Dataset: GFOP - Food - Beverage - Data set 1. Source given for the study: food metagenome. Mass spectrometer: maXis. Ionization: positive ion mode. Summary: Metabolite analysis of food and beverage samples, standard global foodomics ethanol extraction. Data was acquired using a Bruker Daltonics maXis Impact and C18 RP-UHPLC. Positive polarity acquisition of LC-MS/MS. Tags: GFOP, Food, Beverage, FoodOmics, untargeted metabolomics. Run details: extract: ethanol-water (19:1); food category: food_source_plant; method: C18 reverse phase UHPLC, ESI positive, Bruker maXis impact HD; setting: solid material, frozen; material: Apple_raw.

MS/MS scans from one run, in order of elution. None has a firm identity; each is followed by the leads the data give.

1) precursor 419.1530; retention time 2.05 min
287.0570 (6) / 317.0853 (100) = C11H18NaO9+ / 318.0848 (15) / 419.1531 (50) = C16H28NaO11+ precursor
Interpretation: Ion formula probably C16H28NaO11+. (p = 0.55).
Ranked candidates for C16H28O11 [M+Na]+: CCC(C)C(=O)OC1OC(COC2OCC(O)C(O)C2O)C(O)C(O)C1O (0.33); not listed (0.67)

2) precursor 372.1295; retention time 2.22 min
117.0315 (5) / 135.0443 (11) = C8H7O2+ / 143.0020 (3) / 145.0284 (12) = C9H5O2+ / 163.0388 (100) = C9H7O3+ / 164.0430 (10) / 203.0235 (3) / 231.0203 (3) / 255.0171 (3) / 273.0294 (11)
Interpretation: [M+NH4]+ of C16H18O9; best candidate, uncertain: Chlorogenic Acid, O=C(C=Cc1ccc(O)c(O)c1)OC1CC(O)(C(=O)O)CC(O)C1O. Class: Organooxygen compounds. This ion alone may not settle the call. (p = 0.66)

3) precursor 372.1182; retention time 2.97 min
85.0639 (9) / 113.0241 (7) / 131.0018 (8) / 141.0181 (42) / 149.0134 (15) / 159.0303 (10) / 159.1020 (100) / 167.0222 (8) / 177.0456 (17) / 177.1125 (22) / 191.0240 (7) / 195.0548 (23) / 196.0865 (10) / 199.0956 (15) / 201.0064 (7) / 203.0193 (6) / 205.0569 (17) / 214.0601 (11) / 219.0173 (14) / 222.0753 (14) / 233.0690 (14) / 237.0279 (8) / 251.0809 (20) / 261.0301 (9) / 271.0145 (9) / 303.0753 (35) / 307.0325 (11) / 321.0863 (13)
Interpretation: Precursor loses C6H8O6 to 196.0865. By mass alone: 159.1020 C8H15O3+.

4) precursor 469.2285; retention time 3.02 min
109.1015 (11) = C8H13+ / 127.0379 (6) / 127.1128 (14) = C8H15O+ / 137.0235 (100) = C7H5O3+ / 138.0264 (7) / 139.0385 (7) = C7H7O3+ / 145.0495 (4) / 145.1226 (9) = C8H17O2+ / 163.1317 (5) / 179.0355 (8) / 203.0311 (4) / 287.0570 (9) / 305.0661 (23) / 306.0700 (3)
Interpretation: Ion formula probably C20H37O12+. (p = 0.76).
Ranked candidates for C20H36O12 [M+H]+: beta-fructofuranosyl 6-O-octanoyl-glucopyranoside, CCCCCCCC(=O)OCC1OC(OC2(CO)OC(CO)C(O)C2O)C(O)C(O)C1O (0.10); CCCCCCCC(=O)OCC1(OC2OC(CO)C(O)C(O)C2O)OC(CO)C(O)C1O (0.08); CCCCCCCC(=O)OCC1OC(OC2OC(CO)C(O)C(O)C2O)C(O)C(O)C1O (0.07); CCCCCCCC(=O)OC1C(O)C(CO)OC1(CO)OC1OC(CO)C(O)C(O)C1O (0.04); not listed (0.71)

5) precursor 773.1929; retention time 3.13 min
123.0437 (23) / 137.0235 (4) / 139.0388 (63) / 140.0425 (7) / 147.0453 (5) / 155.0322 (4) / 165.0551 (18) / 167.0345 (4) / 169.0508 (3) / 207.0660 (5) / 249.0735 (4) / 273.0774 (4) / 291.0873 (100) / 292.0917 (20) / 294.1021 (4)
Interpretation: By mass alone: 139.0388 C7H7O3+, 123.0437 C7H7O2+.

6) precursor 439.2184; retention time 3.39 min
83.0858 (11) = C6H11+ / 85.0282 (7) = C4H5O2+ / 109.1008 (100) = C8H13+ / 110.1048 (12) / 115.0375 (8) / 127.0398 (6) = C6H7O3+ / 127.1106 (41) / 129.1280 (10) = C8H17O+ / 133.0476 (11) / 137.0242 (13) = C7H5O3+ / 145.0491 (7) = C6H9O4+ / 145.1241 (5) / 311.0546 (5)
Interpretation: Ion C19H35O11+, likely [M+H]+ of C19H34O11; structure open. Class: Fatty Acyls. (p = 0.72)

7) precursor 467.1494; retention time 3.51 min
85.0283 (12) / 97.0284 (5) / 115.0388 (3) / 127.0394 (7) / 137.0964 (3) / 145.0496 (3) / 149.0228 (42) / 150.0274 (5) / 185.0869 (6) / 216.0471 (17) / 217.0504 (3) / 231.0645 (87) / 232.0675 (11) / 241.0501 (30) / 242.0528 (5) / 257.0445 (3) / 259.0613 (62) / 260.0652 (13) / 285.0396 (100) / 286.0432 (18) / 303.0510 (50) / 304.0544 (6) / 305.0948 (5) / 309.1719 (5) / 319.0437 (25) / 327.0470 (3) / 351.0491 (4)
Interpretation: By mass alone: 127.0394 C6H7O3+, 97.0284 C5H5O2+, 85.0283 C4H5O2+.

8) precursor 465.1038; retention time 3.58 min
73.0291 (3) / 85.0282 (9) = C4H5O2+ / 91.0392 (10) = C3H7O3+ / 97.0269 (8) / 109.0275 (3) / 127.0399 (7) = C6H7O3+ / 145.0479 (7) / 149.0240 (55) = C8H5O3+ / 150.0283 (7) / 213.0582 (6) / 216.0490 (12) / 217.0505 (4) / 231.0655 (87) = C13H11O4+ / 232.0702 (13) / 241.0507 (53) = C14H9O4+ / 242.0549 (7) / 258.0539 (3) / 259.0613 (100) = C14H11O5+ / 260.0624 (16) / 285.0394 (93) = C15H9O6+ / 286.0425 (16) / 303.0515 (41) / 304.0520 (9) / 307.1504 (3)
Interpretation: Ion formula probably C21H21O12+. (p = 0.82)
